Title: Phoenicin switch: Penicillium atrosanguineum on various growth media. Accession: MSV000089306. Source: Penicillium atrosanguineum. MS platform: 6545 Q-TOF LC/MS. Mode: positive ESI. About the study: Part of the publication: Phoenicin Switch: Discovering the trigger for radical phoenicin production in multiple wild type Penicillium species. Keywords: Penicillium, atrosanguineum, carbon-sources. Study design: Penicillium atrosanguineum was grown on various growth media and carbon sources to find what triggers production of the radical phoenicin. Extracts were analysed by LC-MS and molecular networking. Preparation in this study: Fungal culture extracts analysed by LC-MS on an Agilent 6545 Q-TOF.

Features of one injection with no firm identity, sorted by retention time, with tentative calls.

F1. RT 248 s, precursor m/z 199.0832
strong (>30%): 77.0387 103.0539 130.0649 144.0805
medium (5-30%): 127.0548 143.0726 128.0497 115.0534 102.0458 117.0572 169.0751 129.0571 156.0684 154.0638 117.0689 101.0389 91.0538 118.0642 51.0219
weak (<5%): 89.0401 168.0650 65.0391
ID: Small ions: 144.0805 C10H10N+, 130.0649 C9H8N+, 118.0642 C8H8N+, 115.0534 C9H7+, 103.0539 C8H7+, 101.0389 C8H5+, 91.0538 C7H7+, 77.0387 C6H5+. Possible markers: 130.0649 (indole methylene). No confident formula. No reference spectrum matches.

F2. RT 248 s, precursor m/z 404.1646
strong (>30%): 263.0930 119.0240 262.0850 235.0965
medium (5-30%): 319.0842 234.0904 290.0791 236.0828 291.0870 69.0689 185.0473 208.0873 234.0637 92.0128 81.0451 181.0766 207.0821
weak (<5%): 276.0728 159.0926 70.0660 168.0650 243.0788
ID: Small ions: 81.0451 C4H5N2+, 69.0689 C5H9+. No confident formula. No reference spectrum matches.

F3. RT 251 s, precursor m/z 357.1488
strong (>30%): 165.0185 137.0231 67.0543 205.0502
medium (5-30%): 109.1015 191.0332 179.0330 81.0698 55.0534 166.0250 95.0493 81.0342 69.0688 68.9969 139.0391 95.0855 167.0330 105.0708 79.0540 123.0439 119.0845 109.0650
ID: Small ions: 139.0391 C7H7O3+, 109.1015 C8H13+, 109.0650 C7H9O+, 105.0708 C8H9+, 95.0855 C7H11+, 95.0493 C6H7O+, 81.0698 C6H9+, 81.0342 C5H5O+, 79.0540 C6H7+, 69.0688 C5H9+, 67.0543 C5H7+, 55.0534 C4H7+. No confident formula. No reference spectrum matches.
